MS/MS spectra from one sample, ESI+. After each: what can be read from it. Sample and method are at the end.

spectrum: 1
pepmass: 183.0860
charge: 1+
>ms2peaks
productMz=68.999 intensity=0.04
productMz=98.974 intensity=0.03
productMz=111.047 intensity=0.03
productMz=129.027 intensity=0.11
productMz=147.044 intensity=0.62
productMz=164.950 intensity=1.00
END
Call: Tentative composition C6H15O6+. Some main peaks are unassigned, so the spectrum may be mixed. The spectrum may be mixed. Retention time: 12.5 min. Collision energy 35.

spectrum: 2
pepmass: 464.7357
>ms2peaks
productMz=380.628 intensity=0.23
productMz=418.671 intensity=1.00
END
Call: Reads as inorganic or metal-containing ion. A better scan would help confirm this. (p = 0.78). Retention time: 11.3 min. Collision energy 35.

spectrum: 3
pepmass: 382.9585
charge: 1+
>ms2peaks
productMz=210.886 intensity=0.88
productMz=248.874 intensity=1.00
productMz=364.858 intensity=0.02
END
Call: Reads as inorganic or metal-containing ion. (p = 0.65) The spectrum may be mixed. Retention time: 11.6 min. Collision energy 35.

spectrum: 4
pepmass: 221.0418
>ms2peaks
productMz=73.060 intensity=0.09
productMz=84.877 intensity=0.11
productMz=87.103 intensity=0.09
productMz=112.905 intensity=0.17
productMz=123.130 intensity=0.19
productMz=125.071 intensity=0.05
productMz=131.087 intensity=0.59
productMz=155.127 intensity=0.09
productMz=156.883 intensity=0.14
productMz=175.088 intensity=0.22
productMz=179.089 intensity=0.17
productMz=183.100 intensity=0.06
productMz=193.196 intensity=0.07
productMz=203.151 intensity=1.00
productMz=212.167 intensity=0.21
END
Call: Tentative composition C6H14KO6+. This ion alone may not settle the call. Some main peaks are unassigned, so the spectrum may be mixed. Retention time: 12.2 min. Collision energy 35.

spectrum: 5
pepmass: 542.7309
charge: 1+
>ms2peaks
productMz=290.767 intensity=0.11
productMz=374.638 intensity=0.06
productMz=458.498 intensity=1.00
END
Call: Reads as inorganic or metal-containing ion. A better scan would help confirm this. (p = 0.78). Retention time: 11.5 min. Collision energy 35.

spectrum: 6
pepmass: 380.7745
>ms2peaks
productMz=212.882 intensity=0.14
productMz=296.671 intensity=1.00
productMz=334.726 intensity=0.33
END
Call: Reads as inorganic or metal-containing ion. A better scan would help confirm this. (p = 0.78). Retention time: 11.3 min. Collision energy 35.

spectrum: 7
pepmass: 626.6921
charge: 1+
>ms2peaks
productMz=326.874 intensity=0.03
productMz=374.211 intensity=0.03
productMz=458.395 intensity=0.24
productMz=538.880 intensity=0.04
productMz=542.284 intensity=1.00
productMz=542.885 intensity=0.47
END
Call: Reads as inorganic or metal-containing ion. A better scan would help confirm this. (p = 0.78). Retention time: 11.5 min. Collision energy 35.

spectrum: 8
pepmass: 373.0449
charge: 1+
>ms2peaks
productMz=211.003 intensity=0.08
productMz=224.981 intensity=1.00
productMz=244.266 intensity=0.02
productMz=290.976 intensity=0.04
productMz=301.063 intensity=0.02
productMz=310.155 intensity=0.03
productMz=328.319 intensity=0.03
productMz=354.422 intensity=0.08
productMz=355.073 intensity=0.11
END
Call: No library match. Formula candidates: C12H13N4O8S+, score 0.17. Retention time: 11.7 min. Collision energy 35.

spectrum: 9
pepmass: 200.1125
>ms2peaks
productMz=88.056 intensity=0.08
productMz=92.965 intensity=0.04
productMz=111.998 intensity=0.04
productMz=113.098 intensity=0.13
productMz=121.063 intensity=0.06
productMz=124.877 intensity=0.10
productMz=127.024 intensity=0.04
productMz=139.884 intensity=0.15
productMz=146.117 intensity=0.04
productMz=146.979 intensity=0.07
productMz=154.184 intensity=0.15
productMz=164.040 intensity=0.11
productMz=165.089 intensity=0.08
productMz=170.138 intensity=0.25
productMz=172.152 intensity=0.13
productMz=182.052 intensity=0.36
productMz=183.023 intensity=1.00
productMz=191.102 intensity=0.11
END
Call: Ion formula C6H18NO6+; adduct and structure open. This ion alone may not settle the call. Some main peaks are unassigned, so the spectrum may be mixed. Retention time: 12.3 min. Collision energy 35.

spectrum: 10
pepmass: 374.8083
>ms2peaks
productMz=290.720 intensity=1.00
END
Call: Reads as inorganic or metal-containing ion. A better scan would help confirm this. (p = 0.78). Retention time: 11.5 min. Collision energy 35.

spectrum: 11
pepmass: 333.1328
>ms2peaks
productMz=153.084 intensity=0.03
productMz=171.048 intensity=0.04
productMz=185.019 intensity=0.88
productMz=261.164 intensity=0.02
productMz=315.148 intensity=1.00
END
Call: Tentative composition C18H21O6+. A better scan would help confirm this. Some main peaks are unassigned, so the spectrum may be mixed. Retention time: 11.8 min. Collision energy 35.

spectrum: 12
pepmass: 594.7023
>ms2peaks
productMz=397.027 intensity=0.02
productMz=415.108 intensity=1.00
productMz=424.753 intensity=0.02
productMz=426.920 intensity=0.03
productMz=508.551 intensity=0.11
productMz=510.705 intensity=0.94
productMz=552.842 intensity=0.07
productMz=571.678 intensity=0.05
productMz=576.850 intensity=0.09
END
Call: Reads as inorganic or metal-containing ion. (p = 0.65). Retention time: 11.4 min. Collision energy 35.

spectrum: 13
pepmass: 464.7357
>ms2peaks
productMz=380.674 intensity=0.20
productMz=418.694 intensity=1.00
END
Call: Reads as inorganic or metal-containing ion. A better scan would help confirm this. (p = 0.78). Retention time: 11.4 min. Collision energy 35.

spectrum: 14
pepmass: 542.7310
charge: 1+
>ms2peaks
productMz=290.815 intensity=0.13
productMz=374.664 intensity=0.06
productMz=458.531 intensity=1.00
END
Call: Reads as inorganic or metal-containing ion. A better scan would help confirm this. (p = 0.78). Retention time: 11.5 min. Collision energy 35.

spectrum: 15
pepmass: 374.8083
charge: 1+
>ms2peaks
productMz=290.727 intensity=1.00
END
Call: Reads as inorganic or metal-containing ion. A better scan would help confirm this. (p = 0.78). Retention time: 11.4 min. Collision energy 35.

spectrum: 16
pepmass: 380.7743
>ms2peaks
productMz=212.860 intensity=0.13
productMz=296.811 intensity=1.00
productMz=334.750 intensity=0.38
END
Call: Reads as inorganic or metal-containing ion. A better scan would help confirm this. (p = 0.78). Retention time: 11.4 min. Collision energy 35.

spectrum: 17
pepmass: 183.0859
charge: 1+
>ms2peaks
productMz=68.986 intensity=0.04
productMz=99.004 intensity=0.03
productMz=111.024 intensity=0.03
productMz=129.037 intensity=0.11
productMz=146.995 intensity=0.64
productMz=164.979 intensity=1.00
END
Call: Reads as siloxane background ion. A better scan would help confirm this. (p = 0.93) The spectrum may be mixed. Retention time: 12.2 min. Collision energy 35.

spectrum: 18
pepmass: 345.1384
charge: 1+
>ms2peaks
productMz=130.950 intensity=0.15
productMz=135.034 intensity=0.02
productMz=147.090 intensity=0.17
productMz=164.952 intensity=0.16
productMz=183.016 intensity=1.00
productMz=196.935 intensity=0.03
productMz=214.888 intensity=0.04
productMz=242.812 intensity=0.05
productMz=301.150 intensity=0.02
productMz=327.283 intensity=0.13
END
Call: Tentative composition C12H25O11+. A better scan would help confirm this. Some main peaks are unassigned, so the spectrum may be mixed. Retention time: 12.7 min. Collision energy 35.

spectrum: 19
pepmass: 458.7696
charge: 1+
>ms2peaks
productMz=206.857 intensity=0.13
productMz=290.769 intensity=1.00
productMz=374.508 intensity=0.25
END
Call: Reads as inorganic or metal-containing ion. A better scan would help confirm this. (p = 0.78). Retention time: 11.5 min. Collision energy 35.

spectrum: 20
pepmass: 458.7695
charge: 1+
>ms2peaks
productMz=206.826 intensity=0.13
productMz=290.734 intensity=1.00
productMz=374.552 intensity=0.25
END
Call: Reads as inorganic or metal-containing ion. (p = 0.80). Retention time: 11.5 min. Collision energy 35.

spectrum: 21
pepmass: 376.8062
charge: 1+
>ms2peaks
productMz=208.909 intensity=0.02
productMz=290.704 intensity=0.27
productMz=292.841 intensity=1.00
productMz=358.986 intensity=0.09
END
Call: Reads as inorganic or metal-containing ion. (p = 0.65). Retention time: 11.5 min. Collision energy 35.

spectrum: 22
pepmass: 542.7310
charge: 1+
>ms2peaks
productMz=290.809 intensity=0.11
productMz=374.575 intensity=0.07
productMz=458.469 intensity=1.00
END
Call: Reads as inorganic or metal-containing ion. A better scan would help confirm this. (p = 0.78). Retention time: 11.5 min. Collision energy 35.

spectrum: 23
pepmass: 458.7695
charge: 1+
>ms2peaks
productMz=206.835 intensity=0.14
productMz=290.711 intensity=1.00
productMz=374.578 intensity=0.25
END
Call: Reads as inorganic or metal-containing ion. (p = 0.80). Retention time: 11.4 min. Collision energy 35.

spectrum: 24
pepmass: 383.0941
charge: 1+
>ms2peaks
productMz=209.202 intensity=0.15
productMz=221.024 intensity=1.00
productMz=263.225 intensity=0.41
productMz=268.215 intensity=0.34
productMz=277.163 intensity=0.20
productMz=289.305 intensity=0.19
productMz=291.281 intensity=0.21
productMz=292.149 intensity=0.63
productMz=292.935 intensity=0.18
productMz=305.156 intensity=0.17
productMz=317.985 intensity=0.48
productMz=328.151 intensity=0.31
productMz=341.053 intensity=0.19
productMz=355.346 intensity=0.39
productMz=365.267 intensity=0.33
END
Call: Tentative composition C12H24KO11+. This ion alone may not settle the call. Some main peaks are unassigned, so the spectrum may be mixed. Retention time: 12.6 min. Collision energy 35.

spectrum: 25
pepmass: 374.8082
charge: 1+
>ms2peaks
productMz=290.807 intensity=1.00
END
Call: Reads as inorganic or metal-containing ion. A better scan would help confirm this. (p = 0.78). Retention time: 11.4 min. Collision energy 35.

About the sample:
Listed for the study as a whole: Petroselinum crispum, blank sample
Acquired on: LTQ-FT (Thermo Fisher Scientific)
Sample: organism: Petroselinum crispum; cultivar: Paramount; treatment: greenhouse grown, 15N labeled; tissue: shoot
Data set: LC-MS analysis of parsley
